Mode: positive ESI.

{"Id": "F1", "ParentMz": 263.1025, "Charge": "1+", "peaks": [[122.060, 100, "C7H8NO+"], [150.055, 42, "C8H8NO2+"], [114.055, 40, "C5H8NO2+"], [94.066, 12, "C6H8N+"], [263.106, 4, "precursor"]]}
Annotation: [M+H]+ of C13H14N2O4; best candidate, uncertain: Pukeleimide E, C=C1CC(=CC(=O)N2CC(OC)=CC2=O)N(C)C1=O. Observed at 4.4 min.
Possible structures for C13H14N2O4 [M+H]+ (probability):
Pukeleimide E, C=C1CC(=CC(=O)N2CC(OC)=CC2=O)N(C)C1=O (0.67)
not listed (0.33)

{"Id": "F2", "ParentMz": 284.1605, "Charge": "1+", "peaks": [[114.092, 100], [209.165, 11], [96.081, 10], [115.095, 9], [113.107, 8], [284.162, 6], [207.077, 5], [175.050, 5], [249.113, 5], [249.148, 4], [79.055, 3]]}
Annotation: Tentative formulas, best first: C13H22N3O4+ (score 0.86, explains 78%). If right, neutral C13H21N3O4, [M+H]+. Under C13H22N3O4+: assigned ions: 209.165 C12H21N2O+, 207.077 C10H11N2O3+, 114.092 C6H12NO+, 113.107 C6H13N2+, 96.081 C6H10N+. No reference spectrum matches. Observed at 4.9 min.

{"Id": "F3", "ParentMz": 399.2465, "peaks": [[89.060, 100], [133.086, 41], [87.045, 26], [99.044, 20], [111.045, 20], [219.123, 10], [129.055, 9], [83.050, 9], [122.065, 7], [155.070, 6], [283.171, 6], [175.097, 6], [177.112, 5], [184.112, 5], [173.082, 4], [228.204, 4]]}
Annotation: By mass alone: 129.055 C6H9O3+, 111.045 C6H7O2+, 99.044 C5H7O2+, 89.060 C4H9O2+, 87.045 C4H7O2+, 83.050 C5H7O+. No formula scored well. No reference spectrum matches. Observed at 4.9 min.

{"Id": "F4", "ParentMz": 173.1647, "Charge": "1+", "peaks": [[130.159, 100, "C8H20N+"], [173.164, 70, "precursor"], [117.103, 20, "C5H13N2O+"], [156.138, 12, "C9H18NO+"], [100.076, 8, "C5H10NO+"], [131.085, 5], [145.101, 5], [149.940, 4], [150.014, 3], [122.019, 3], [90.904, 3]]}
Annotation: [M+H]+ of C9H20N2O; best candidate, uncertain: 1,1-dibutylurea, CCCCN(CCCC)C(N)=O. Observed at 7.1 min.
Possible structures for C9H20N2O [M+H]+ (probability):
1,1-dibutylurea, CCCCN(CCCC)C(N)=O (0.53)
not listed (0.47)

{"Id": "F5", "ParentMz": 213.1847, "peaks": [[213.185, 100, "precursor"], [95.086, 93, "C7H11+"], [81.070, 57, "C6H9+"], [121.101, 34], [135.117, 24, "C10H15+"], [107.086, 23, "C8H11+"], [93.070, 22, "C7H9+"], [109.101, 21, "C8H13+"], [177.164, 21, "C13H21+"], [83.086, 17, "C6H11+"], [97.102, 9, "C7H13+"], [137.133, 9, "C10H17+"], [99.081, 8, "C6H11O+"], [79.055, 8, "C6H7+"], [113.096, 7, "C7H13O+"], [148.969, 6], [171.117, 5], [157.101, 4], [85.065, 4, "C5H9O+"], [130.958, 3], [143.086, 3], [151.148, 3]]}
Annotation: Likely formula C13H24O2 ([M+H]+, ion C13H25O2+). Observed at 9.4 min.

{"Id": "F6", "ParentMz": 257.1744, "Charge": "1+", "peaks": [[243.159, 100, "C13H23O4+"], [161.132, 69, "C12H17+"], [240.097, 54], [179.143, 38, "C12H19O+"], [95.086, 26, "C7H11+"], [189.127, 26, "C13H17O+"], [81.070, 18, "C6H9+"], [171.117, 18, "C13H15+"], [119.086, 18, "C9H11+"], [207.138, 17, "C13H19O2+"], [133.101, 17, "C10H13+"], [225.148, 13, "C13H21O3+"], [105.070, 12, "C8H9+"], [137.132, 11, "C10H17+"], [123.081, 11, "C8H11O+"], [147.117, 11, "C11H15+"], [121.101, 9], [135.117, 8, "C10H15+"], [225.073, 8], [93.070, 7, "C7H9+"], [97.065, 7, "C6H9O+"], [91.055, 7, "C7H7+"]]}
Annotation: A weak lead: FA 13:2;O2 methyl ester, C14H24O4, [M+H]+. Observed at 9.5 min.

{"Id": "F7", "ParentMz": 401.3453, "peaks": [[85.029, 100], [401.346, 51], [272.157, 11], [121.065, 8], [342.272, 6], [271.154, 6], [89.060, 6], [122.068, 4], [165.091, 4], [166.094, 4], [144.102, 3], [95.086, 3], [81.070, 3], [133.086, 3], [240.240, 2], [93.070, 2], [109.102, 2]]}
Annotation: By mass alone: 121.065 C8H9O+, 89.060 C4H9O2+, 85.029 C4H5O2+. No formula scored well. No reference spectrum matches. Observed at 10.6 min.

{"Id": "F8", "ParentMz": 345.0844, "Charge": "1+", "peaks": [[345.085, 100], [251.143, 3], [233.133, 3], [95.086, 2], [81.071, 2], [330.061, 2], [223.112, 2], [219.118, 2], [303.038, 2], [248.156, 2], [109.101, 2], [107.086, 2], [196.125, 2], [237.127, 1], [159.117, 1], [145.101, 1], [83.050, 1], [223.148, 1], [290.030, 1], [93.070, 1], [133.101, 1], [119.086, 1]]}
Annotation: Precursor loses C3H6 to 303.038. By mass alone: 133.101 C10H13+, 119.086 C9H11+, 109.101 C8H13+, 107.086 C8H11+, 95.086 C7H11+, 93.070 C7H9+, 83.050 C5H7O+, 81.071 C6H9+. Tentative formulas, best first: C19H22BrO+ (score 0.35, explains 94%). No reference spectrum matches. Observed at 10.9 min.

{"Id": "F9", "ParentMz": 471.3471, "Charge": "1+", "peaks": [[439.321, 100, "C29H43O3+"], [353.248, 80, "C24H33O2+"], [297.185, 12, "C20H25O2+"], [112.076, 6], [195.138, 5, "C12H19O2+"], [109.101, 5, "C8H13+"], [327.195, 5], [383.257, 4], [149.133, 4], [178.100, 4], [139.075, 3], [291.158, 3], [95.086, 3], [257.190, 3], [190.123, 3], [167.143, 3], [151.148, 2], [93.070, 2], [326.186, 2]]}
Annotation: Likely formula C30H46O4 ([M+H]+, ion C30H47O4+). Observed at 11.7 min.

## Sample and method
Source given for the study: environmental samples
Acquired on: Q Exactive
Preparation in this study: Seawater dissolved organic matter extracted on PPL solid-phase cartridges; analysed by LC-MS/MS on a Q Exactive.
Setting: coastal survey (MBHUI)
Material: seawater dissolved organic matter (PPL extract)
Extract: PPL solid phase extraction
Project: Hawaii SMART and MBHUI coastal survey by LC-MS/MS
